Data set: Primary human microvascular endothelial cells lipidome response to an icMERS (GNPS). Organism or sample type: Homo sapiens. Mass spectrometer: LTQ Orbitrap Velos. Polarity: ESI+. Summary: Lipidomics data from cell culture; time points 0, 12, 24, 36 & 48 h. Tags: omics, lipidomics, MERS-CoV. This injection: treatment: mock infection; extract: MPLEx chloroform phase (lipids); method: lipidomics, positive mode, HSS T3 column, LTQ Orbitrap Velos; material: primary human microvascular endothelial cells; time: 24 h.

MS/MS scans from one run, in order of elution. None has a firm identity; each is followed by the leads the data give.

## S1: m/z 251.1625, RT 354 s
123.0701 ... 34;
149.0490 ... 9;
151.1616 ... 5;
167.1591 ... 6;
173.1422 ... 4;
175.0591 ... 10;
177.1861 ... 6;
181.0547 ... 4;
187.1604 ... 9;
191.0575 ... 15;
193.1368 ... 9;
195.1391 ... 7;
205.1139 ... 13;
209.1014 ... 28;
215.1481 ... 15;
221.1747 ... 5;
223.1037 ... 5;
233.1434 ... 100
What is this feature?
Composition C15H23O3+; not identified further. A better scan would help confirm this. Much of the strong signal is not assigned to this ion.

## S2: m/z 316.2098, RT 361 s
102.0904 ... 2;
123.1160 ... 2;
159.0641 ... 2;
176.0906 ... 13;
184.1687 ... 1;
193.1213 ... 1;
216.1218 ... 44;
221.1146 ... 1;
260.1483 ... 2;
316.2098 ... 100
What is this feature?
[M+H]+ of C16H29NO5; best candidate, uncertain: COC(=O)CCC(=O)OCCN1C(C)(C)CC(O)CC1(C)C. (p = 0.64).
Assigned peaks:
  m/z 102.0904 C5H12NO+
  m/z 159.0641 C7H11O4+ (C9H19NO lost)
  m/z 176.0906 C7H14NO4+ (C9H16O lost)
  m/z 216.1218 C10H18NO4+ (C6H12O lost)
  m/z 316.2098 C16H30NO5+ (precursor)
Possible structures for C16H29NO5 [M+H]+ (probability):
  64% COC(=O)CCC(=O)OCCN1C(C)(C)CC(O)CC1(C)C
  6% C=C(CC(=O)OC)OOCCN1C(C)(C)CC(O)CC1(C)C
  3% COC(=O)CCC(=O)OCCN1C(C)(C)CCC(O)C1(C)C
  27% something else

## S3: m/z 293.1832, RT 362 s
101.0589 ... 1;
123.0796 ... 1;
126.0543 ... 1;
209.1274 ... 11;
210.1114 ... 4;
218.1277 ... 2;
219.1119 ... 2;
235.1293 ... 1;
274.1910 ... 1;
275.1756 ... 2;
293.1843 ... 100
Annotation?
C16H25N2O3+; most likely C16H24N2O3 as [M+H]+. No structure assigned. (p = 0.89).
Assigned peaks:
  m/z 101.0589 C5H9O2+ (C11H16N2O lost)
  m/z 123.0796 C8H11O+ (C8H14N2O2 lost)
  m/z 126.0543 C6H8NO2+ (C10H17NO lost)
  m/z 209.1274 C11H17N2O2+ (C5H8O lost)
  m/z 210.1114 C11H16NO3+ (C5H9N lost)
  m/z 219.1119 C12H15N2O2+ (C4H10O lost)
  m/z 293.1843 C16H25N2O3+ (precursor)

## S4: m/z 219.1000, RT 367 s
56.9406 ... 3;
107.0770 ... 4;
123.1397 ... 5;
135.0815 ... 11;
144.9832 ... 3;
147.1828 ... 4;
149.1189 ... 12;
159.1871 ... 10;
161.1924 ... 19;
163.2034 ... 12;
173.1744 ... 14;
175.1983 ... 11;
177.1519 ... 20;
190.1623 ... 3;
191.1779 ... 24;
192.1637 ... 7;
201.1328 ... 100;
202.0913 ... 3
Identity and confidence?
Composition C13H15O3+; not identified further. A better scan would help confirm this. Much of the strong signal is not assigned to this ion.

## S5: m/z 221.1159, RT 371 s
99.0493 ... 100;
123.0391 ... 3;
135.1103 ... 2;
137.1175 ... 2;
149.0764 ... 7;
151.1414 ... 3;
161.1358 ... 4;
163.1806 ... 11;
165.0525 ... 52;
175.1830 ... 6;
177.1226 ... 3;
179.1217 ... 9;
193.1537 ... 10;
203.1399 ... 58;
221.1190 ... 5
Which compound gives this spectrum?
Composition C13H17O3+; not identified further. A better scan would help confirm this. Much of the strong signal is not assigned to this ion.

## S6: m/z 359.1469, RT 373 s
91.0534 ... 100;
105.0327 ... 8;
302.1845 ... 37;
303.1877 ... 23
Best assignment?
Composition C20H23O6+; not identified further. A better scan would help confirm this. (p = 0.93).
Assigned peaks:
  m/z 91.0534 C7H7+
  m/z 105.0327 C7H5O+

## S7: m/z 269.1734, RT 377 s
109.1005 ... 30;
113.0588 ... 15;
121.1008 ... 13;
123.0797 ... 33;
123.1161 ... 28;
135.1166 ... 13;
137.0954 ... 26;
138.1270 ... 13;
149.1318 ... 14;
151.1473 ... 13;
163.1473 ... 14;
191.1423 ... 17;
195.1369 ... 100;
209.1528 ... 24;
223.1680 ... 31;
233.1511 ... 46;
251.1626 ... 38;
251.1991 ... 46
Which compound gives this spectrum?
Neutral losses: H2O to 251.1626, CH2O2 to 223.1680, C2H4O2 to 209.1528, C6H10O4 to 123.1161. By mass alone: 163.1473 C12H19+, 151.1473 C11H19+, 149.1318 C11H17+, 138.1270 C9H16N+, 137.0954 C9H13O+, 135.1166 C10H15+, 123.1161 C9H15+, 123.0797 C8H11O+, 121.1008 C9H13+, 113.0588 C6H9O2+, 109.1005 C8H13+.

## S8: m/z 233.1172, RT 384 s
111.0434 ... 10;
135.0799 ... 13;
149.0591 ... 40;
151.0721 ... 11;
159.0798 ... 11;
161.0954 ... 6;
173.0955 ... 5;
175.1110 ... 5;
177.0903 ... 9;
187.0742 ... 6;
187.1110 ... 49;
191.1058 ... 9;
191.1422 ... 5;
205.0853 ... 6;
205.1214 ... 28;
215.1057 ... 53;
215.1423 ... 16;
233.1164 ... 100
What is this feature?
Neutral losses: C2H4 to 205.0853. By mass alone: 135.0799 C9H11O+, 111.0434 C6H7O2+.

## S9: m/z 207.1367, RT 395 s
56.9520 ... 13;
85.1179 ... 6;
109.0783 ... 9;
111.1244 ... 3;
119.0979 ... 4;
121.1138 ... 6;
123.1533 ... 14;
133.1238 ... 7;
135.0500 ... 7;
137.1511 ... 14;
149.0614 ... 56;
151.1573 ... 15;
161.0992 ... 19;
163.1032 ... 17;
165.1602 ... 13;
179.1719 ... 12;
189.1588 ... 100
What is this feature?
Composition C13H19O2+; not identified further. A better scan would help confirm this. Much of the strong signal is not assigned to this ion.

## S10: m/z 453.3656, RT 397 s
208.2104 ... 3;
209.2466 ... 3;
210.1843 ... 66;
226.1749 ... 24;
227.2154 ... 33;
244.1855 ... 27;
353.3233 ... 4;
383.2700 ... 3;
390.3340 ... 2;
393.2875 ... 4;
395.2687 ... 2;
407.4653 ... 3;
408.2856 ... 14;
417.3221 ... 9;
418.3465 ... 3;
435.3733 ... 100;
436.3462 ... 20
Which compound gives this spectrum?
Best ion formula, uncertain: C26H49N2O4+. A better scan would help confirm this. Much of the strong signal is not assigned to this ion.

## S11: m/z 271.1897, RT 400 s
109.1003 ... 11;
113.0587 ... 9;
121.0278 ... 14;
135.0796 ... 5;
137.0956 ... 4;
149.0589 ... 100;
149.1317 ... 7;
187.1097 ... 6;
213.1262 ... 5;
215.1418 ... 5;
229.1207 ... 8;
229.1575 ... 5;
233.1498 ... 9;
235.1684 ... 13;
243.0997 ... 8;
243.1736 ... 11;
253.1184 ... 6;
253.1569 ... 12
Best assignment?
Neutral losses: 2 H2O to 235.1684. By mass alone: 149.1317 C11H17+, 109.1003 C8H13+.

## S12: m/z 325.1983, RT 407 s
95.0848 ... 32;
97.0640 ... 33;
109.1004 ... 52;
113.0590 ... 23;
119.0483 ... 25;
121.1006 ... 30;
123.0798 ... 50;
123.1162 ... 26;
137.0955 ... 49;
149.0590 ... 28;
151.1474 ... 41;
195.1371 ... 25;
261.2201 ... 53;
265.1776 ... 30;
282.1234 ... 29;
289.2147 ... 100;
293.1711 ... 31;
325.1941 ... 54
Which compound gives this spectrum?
Neutral losses: C2H4O2 to 265.1776. By mass alone: 151.1474 C11H19+, 123.1162 C9H15+, 123.0798 C8H11O+, 121.1006 C9H13+, 113.0590 C6H9O2+, 109.1004 C8H13+, 97.0640 C6H9O+, 95.0848 C7H11+.

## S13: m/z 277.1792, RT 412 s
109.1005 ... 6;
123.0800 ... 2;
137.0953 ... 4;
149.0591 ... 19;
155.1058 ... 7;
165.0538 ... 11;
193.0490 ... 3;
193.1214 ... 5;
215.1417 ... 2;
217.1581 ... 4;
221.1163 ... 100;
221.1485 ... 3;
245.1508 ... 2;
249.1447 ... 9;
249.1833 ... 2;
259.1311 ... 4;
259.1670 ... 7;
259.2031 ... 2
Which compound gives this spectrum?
C17H25O3+; most likely C17H24O3 as [M+H]+. No structure assigned. (p = 0.78).
Assigned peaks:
  m/z 109.1005 C8H13+ (C9H12O3 lost)
  m/z 149.0591 C9H9O2+ (C8H16O lost)
  m/z 155.1058 C9H15O2+ (C8H10O lost)
  m/z 165.0538 C9H9O3+ (C8H16 lost)
  m/z 193.1214 C12H17O2+ (C5H8O lost)
  m/z 217.1581 C15H21O+ (C2H4O2 lost)
  m/z 221.1163 C13H17O3+ (C4H8 lost)
  m/z 259.1670 C17H23O2+ (H2O lost)

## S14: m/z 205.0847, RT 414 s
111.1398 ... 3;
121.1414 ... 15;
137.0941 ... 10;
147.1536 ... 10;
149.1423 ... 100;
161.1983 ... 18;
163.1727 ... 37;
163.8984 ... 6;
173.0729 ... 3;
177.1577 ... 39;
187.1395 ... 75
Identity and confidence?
Best ion formula, uncertain: C12H13O3+. A better scan would help confirm this. Much of the strong signal is not assigned to this ion.

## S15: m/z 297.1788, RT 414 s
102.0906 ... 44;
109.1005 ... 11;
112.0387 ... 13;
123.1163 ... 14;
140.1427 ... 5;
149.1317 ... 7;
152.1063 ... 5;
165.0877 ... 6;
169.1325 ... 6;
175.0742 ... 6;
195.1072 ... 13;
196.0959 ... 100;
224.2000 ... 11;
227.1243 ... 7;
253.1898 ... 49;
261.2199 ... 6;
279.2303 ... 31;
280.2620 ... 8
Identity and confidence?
C15H25N2O4+; most likely C15H24N2O4 as [M+H]+. No structure assigned. A better scan would help confirm this. (p = 0.71).
Assigned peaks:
  m/z 102.0906 C5H12NO+ (C10H13NO3 lost)
  m/z 109.1005 C8H13+ (C7H12N2O4 lost)
  m/z 112.0387 C5H6NO2+ (C10H19NO2 lost)
  m/z 123.1163 C9H15+ (C6H10N2O4 lost)
  m/z 140.1427 C9H18N+ (C6H7NO4 lost)
  m/z 149.1317 C11H17+ (C4H8N2O4 lost)
  m/z 152.1063 C9H14NO+ (C6H11NO3 lost)
  m/z 169.1325 C9H17N2O+ (C6H8O3 lost)
  m/z 196.0959 C10H14NO3+ (C5H11NO lost)
  m/z 253.1898 C14H25N2O2+ (CO2 lost)

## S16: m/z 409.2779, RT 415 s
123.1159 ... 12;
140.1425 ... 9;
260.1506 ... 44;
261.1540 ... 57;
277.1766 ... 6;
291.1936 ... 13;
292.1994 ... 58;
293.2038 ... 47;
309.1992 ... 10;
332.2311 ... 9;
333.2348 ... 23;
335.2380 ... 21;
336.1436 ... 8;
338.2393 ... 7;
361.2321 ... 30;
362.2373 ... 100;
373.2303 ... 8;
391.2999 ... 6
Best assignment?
By mass alone: 140.1425 C9H18N+, 123.1159 C9H15+.

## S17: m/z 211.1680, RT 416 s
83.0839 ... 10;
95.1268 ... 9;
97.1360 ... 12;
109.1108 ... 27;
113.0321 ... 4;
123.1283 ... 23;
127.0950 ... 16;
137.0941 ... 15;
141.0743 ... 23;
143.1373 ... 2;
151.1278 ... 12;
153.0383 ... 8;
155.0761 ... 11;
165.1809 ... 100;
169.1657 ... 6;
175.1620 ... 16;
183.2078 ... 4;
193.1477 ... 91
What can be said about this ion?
Best ion formula, uncertain: C13H23O2+. A better scan would help confirm this. Much of the strong signal is not assigned to this ion.

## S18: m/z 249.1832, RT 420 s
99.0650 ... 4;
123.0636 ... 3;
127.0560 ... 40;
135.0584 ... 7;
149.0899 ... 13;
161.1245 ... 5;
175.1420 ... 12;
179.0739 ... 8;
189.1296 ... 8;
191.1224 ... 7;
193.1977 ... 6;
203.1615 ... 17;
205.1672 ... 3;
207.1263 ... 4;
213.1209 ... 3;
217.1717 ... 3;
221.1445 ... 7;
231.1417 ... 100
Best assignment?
Best ion formula, uncertain: C16H25O2+. A better scan would help confirm this. Much of the strong signal is not assigned to this ion.

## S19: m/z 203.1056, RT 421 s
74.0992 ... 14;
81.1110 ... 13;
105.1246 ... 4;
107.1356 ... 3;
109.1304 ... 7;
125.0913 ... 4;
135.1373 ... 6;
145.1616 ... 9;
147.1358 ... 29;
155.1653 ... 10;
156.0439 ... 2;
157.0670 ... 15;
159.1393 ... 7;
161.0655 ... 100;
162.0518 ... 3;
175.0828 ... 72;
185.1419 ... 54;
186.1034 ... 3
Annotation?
Composition C13H15O2+; not identified further. A better scan would help confirm this. Much of the strong signal is not assigned to this ion.

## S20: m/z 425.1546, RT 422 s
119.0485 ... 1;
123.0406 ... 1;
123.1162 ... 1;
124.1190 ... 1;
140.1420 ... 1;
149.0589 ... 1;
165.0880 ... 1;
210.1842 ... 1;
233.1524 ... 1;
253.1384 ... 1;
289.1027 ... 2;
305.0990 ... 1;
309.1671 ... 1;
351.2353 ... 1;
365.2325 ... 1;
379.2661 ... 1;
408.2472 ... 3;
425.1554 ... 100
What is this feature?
Best ion formula, uncertain: C22H26NaO7+. Another ion of the same compound would help confirm this.

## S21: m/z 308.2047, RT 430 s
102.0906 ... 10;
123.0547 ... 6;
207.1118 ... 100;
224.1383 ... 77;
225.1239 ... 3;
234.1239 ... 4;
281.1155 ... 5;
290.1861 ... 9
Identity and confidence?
By mass alone: 102.0906 C5H12NO+.

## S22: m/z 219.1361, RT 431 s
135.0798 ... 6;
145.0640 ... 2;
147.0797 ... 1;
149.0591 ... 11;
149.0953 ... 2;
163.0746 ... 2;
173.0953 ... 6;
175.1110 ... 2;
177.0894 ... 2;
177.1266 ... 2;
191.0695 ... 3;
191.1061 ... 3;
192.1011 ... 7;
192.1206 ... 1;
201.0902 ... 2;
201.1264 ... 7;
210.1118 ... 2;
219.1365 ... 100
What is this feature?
C14H19O2+; most likely C14H18O2 as [M+H]+. No structure assigned. (p = 0.88).
Assigned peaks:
  m/z 135.0798 C9H11O+ (C5H8O lost)
  m/z 145.0640 C10H9O+ (C4H10O lost)
  m/z 147.0797 C10H11O+ (C4H8O lost)
  m/z 149.0591 C9H9O2+ (C5H10 lost)
  m/z 149.0953 C10H13O+ (C4H6O lost)
  m/z 163.0746 C10H11O2+ (C4H8 lost)
  m/z 173.0953 C12H13O+ (C2H6O lost)
  m/z 175.1110 C12H15O+ (C2H4O lost)
  m/z 177.0894 C11H13O2+ (C3H6 lost)
  m/z 177.1266 C12H17O+ (C2H2O lost)
  m/z 191.1061 C12H15O2+ (C2H4 lost)
  m/z 201.1264 C14H17O+ (H2O lost)
  m/z 219.1365 C14H19O2+ (precursor)

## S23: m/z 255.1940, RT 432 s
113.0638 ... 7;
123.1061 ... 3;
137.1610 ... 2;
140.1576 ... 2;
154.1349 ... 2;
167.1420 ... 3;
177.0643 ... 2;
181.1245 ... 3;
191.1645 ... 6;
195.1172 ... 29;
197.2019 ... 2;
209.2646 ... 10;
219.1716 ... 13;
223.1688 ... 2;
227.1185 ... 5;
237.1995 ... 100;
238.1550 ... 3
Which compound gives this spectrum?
Composition C15H27O3+; not identified further. A better scan would help confirm this. Much of the strong signal is not assigned to this ion.

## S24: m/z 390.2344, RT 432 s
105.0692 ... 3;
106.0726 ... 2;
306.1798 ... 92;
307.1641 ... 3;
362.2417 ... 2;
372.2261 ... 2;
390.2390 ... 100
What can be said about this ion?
Candidate ion formulas, none certain: C21H32N3O4+, score 0.65. Top candidate: [M+H]+ of C21H31N3O4.

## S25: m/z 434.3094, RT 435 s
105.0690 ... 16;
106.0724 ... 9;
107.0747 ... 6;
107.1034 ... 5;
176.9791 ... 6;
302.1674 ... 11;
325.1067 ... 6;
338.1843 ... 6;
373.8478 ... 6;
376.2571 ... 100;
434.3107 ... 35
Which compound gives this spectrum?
By mass alone: 105.0690 C8H9+.
